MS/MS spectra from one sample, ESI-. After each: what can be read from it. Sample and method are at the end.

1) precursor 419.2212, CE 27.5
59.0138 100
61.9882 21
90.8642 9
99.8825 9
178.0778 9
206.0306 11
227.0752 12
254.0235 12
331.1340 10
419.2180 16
Fragments with one fitting formula: 59.0138 C2H3O2-. Tentative formulas, best first: C19H35N2O6S- (score 0.15, explains 66%). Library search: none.

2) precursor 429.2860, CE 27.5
55.0189 4
99.0088 100 C4H3O3-
100.9337 4
115.9205 3
116.9286 4
172.9550 2
255.2331 2
Ion formula probably C23H41O7-.

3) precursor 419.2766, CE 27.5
59.0138 92 C2H3O2-
61.9883 100
Ion formula probably C20H39N2O7-. Estimated probability 0.52.

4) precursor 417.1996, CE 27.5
59.0138 27 C2H3O2-
88.0403 74 C3H6NO2-
96.0091 33 C4H2NO2-
98.0248 20 C4H4NO2-
113.0356 31 C4H5N2O2-
145.0621 35 C5H9N2O3-
152.0116 52 C7H4O4-•
338.1362 54 C15H20N3O6-
399.1895 26 C17H27N4O7-
417.1993 100 C17H29N4O8- precursor
Ion formula probably C17H29N4O8-. Estimated probability 0.58.

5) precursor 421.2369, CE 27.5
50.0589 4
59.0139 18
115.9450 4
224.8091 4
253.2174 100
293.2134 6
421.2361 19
Fragments with one fitting formula: 59.0139 C2H3O2-. Tentative formulas, best first: C27H33O4- (score 0.27, explains 73%). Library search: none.

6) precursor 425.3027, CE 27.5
59.0138 100 C2H3O2-
319.2760 2
347.2729 2
365.2811 36 C21H37N2O3-
Ion formula probably C23H41N2O5-. Estimated probability 0.52.

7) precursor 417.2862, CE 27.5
59.0139 12 C2H3O2-
91.0400 5 C3H7O3-
99.0813 7 C6H11O-
171.1026 10 C9H15O3-
193.1235 20 C12H17O2-
211.1343 9 C12H19O3-
225.1496 34 C13H21O3-
243.1603 11 C13H23O4-
281.0484 3
343.2491 100 C19H35O5-
Ion formula probably C22H41O7-. Estimated probability 0.81.

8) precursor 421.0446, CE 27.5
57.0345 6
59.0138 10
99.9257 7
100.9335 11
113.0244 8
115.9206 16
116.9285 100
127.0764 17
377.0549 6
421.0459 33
Fragments with one fitting formula: 127.0764 C7H11O2-, 113.0244 C5H5O3-, 59.0138 C2H3O2-, 57.0345 C3H5O-. Formula: undetermined. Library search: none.

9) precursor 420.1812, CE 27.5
85.0407 18 C3H5N2O-
87.0563 8 C3H7N2O-
128.0353 60 C5H6NO3-
133.0690 13 C6H13OS-
152.0827 9 C7H10N3O-
157.0617 52 C6H9N2O3-
178.0619 9 C8H8N3O2-
196.0728 15 C8H10N3O3-
286.1042 10 C11H16N3O6-
420.1813 100 C17H30N3O7S- precursor
C17H30N3O7S-; most likely C17H31N3O7S as [M-H]-. No structure assigned. Estimated probability 0.85.

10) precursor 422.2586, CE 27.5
96.9600 94 HO4S-
422.2587 100 C20H40NO6S- precursor
Ion formula probably C20H40NO6S-. Estimated probability 0.59.
Possible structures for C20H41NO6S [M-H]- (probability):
(1-amino-1-oxoicosan-2-yl)oxy hydrogen sulfate, CCCCCCCCCCCCCCCCCCC(OOS(=O)(=O)O)C(=N)O (37%)
none of these (63%)

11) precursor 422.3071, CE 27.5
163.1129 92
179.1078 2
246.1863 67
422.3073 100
Tentative formulas, best first: C28H40NO2- (score 0.85, explains 91%). Top candidate: [M-H]- of C28H41NO2. Assuming C28H40NO2-: assigned ions: 246.1863 C16H24NO-, 163.1129 C11H15O-. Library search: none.

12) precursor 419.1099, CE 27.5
147.0327 7 C8H5NO2-•
148.0406 6 C8H6NO2-
175.0277 6 C9H5NO3-•
176.0351 10 C9H6NO3-
215.1190 13 C13H15N2O-
241.0987 7 C14H13N2O2-
271.1090 7 C15H15N2O3-
281.0934 10 C16H13N2O3-
299.1039 7 C16H15N2O4-
419.1102 100 C19H19N2O9- precursor
C19H19N2O9-; most likely C19H20N2O9 as [M-H]-. No structure assigned. Estimated probability 0.76.

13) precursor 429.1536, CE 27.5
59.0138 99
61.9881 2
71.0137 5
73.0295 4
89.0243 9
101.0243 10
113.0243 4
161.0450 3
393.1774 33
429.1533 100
Mass differences fit HCl to 393.1774. Fragments with one fitting formula: 101.0243 C4H5O3-, 89.0243 C3H5O3-, 59.0138 C2H3O2-. Formula: undetermined. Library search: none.

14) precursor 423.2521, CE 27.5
110.9851 3
185.0219 2
255.2331 100 C16H31O2-
423.2524 18 C20H40O7P- precursor
[M-H]- of C20H41O7P; a weak lead is CCCCCCCCCCCCCCCC(=O)OCC(O)COP(=O)(O)OC or something close to it. Estimated probability 0.55.
Possible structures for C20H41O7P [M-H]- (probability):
CCCCCCCCCCCCCCCC(=O)OCC(O)COP(=O)(O)OC (55%)
CCCCCCCCCCCCCCCC(=O)OC(CO)COP(=O)(O)OC (in silico) (4%)
(2-methoxy-3-phosphonooxypropyl) hexadecanoate, CCCCCCCCCCCCCCCC(=O)OCC(COP(=O)(O)O)OC (4%)
none of these (37%)

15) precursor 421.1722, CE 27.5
59.0138 44 C2H3O2-
71.0137 24 C3H3O2-
73.0295 15 C3H5O2-
99.0087 17 C4H3O3-
101.0244 20 C4H5O3-
113.0244 22 C5H5O3-
171.1024 14 C9H15O3-
379.1617 17 C16H27O10-
403.1607 18 C18H27O10-
421.1712 100 C18H29O11- precursor
C18H29O11-; most likely C18H30O11 as [M-H]-. No structure assigned. Estimated probability 0.84.

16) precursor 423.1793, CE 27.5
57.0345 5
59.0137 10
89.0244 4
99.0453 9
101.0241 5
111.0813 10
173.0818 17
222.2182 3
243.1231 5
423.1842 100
Fragments with one fitting formula: 111.0813 C7H11O-, 101.0241 C4H5O3-, 99.0453 C5H7O2-, 89.0244 C3H5O3-, 59.0137 C2H3O2-, 57.0345 C3H5O-. Often a marker: 89.0244 (lactate); isomers are possible. Formula: undetermined. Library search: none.

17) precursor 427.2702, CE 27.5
59.0138 100 C2H3O2-
Ion formula probably C23H39O7-. Estimated probability 0.67.

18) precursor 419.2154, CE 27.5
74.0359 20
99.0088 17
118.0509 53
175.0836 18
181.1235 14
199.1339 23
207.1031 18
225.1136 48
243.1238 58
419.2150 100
Fragments with one fitting formula: 118.0509 C4H8NO3-, 99.0088 C4H3O3-. Tentative formulas, best first: C17H31N4O8- (score 0.29, explains 90%). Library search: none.

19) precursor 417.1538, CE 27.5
59.0138 15 C2H3O2-
71.0136 2 C3H3O2-
73.0291 3 C3H5O2-
101.0240 9 C4H5O3-
152.0114 3 C7H4O4-•
161.0459 3 C6H9O5-
207.1975 2
249.1338 3
381.1775 22 C16H29O10-
417.1528 100 C16H30ClO10- precursor
Ion formula probably C16H30ClO10-. Estimated probability 0.51.

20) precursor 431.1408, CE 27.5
59.0138 6 C2H3O2-
71.0137 6 C3H3O2-
88.9880 11 C2HO4-
89.0244 100 C3H5O3-
93.0346 25 C6H5O-
101.0245 5 C4H5O3-
119.0345 3
137.0244 77 C7H5O3-
179.0561 3
341.1094 25 C12H21O11-
Ion formula probably C15H27O14-. Estimated probability 0.77.

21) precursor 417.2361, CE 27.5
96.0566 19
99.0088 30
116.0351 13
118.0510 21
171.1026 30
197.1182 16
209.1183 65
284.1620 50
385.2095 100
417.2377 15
Mass differences fit CH4O to 385.2095. Fragments with one fitting formula: 118.0510 C4H8NO3-, 116.0351 C4H6NO3-, 99.0088 C4H3O3-, 96.0566 C4H6N3-. Tentative formulas, best first: C18H33N4O7- (score 0.08, explains 94%). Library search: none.

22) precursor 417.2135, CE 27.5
59.0138 86 C2H3O2-
71.0138 11 C3H3O2-
73.0294 9 C3H5O2-
101.0245 20 C4H5O3-
111.0816 16 C7H11O-
113.0244 12 C5H5O3-
165.1284 48 C11H17O-
183.1390 61 C11H19O2-
207.0873 9 C8H15O6-
417.2139 100 C20H33O9- precursor
C20H33O9-; most likely C20H34O9 as [M-H]-. No structure assigned. Estimated probability 0.81.

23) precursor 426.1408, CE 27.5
59.0138 67 C2H3O2-
71.0138 71 C3H3O2-
89.0244 99 C3H5O3-
99.0087 22 C4H3O3-
101.0244 24 C4H5O3-
125.0242 32 C6H5O3-
161.0457 15 C6H9O5-
233.0668 19 C9H13O7-
293.0882 100 C11H17O9-
426.1408 66 C19H24NO10- precursor
[M-H]- of C19H25NO10; a weak lead is Vicianin, N#CC(OC1OC(COC2OCC(O)C(O)C2O)C(O)C(O)C1O)c1ccccc1 or something close to it. Likely class: Organooxygen compounds. Estimated probability 0.52.
Possible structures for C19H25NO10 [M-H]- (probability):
Vicianin, N#CC(OC1OC(COC2OCC(O)C(O)C2O)C(O)C(O)C1O)c1ccccc1 (26%)
N#CC(OC1OC(COC2OCC(O)(CO)C2O)C(O)C(O)C1O)c1ccccc1 (7%)
none of these (67%)

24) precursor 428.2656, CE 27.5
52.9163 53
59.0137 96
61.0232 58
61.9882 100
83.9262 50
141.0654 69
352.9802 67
Ion formula probably C22H38NO7-.

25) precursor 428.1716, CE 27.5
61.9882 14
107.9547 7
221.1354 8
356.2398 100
Ion formula probably C23H26NO7-.

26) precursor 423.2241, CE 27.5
59.0138 17 C2H3O2-
71.0138 23 C3H3O2-
73.0295 17 C3H5O2-
83.0139 6 C4H3O2-
85.0294 15 C4H5O2-
89.0242 6 C3H5O3-
101.0244 39 C4H5O3-
113.0244 13 C5H5O3-
291.1816 22 C14H27O6-
423.2244 100 C19H35O10- precursor
[M-H]- of C19H36O10; a weak lead is CCCCCCCCOC1OC(COC2OCC(O)C(O)C2O)C(O)C(O)C1O or something close to it. Estimated probability 0.69.

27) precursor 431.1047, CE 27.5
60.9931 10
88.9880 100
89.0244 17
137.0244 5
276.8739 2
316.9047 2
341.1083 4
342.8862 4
Tentative formulas, best first: C14H23O15- (score 0.88, explains 78%). Assuming C14H23O15-: fragments: 137.0244 C7H5O3-, 89.0244 C3H5O3-, 88.9880 C2HO4-, 60.9931 CHO3-. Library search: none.

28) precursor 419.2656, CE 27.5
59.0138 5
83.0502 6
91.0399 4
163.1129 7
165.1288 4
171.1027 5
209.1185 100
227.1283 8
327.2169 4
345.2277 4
Tentative formulas, best first: C21H39O8- (score 0.73, explains 71%). Assuming C21H39O8-: peaks explained: 209.1185 C12H17O3-, 171.1027 C9H15O3-, 163.1129 C11H15O-, 83.0502 C5H7O-, 59.0138 C2H3O2-. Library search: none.

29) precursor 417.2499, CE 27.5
59.0139 6 C2H3O2-
91.0401 11 C3H7O3-
95.0502 5 C6H7O-
171.1028 15 C9H15O3-
209.1185 9 C12H17O3-
211.1340 12 C12H19O3-
229.1449 15 C12H21O4-
237.1499 7 C14H21O3-
325.2025 22 C18H29O5-
343.2126 100 C18H31O6-
Ion formula probably C21H37O8-. Estimated probability 0.82.

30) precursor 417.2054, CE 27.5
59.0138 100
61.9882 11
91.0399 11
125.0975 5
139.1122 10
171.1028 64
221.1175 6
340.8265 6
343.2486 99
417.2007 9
Fragments with one fitting formula: 171.1028 C9H15O3-, 125.0975 C8H13O-, 91.0399 C3H7O3-, 59.0138 C2H3O2-. Formula: undetermined. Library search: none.

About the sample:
Organism listed for the study: Astragalus membranaceus
Acquired on: Q Exactive
Dataset: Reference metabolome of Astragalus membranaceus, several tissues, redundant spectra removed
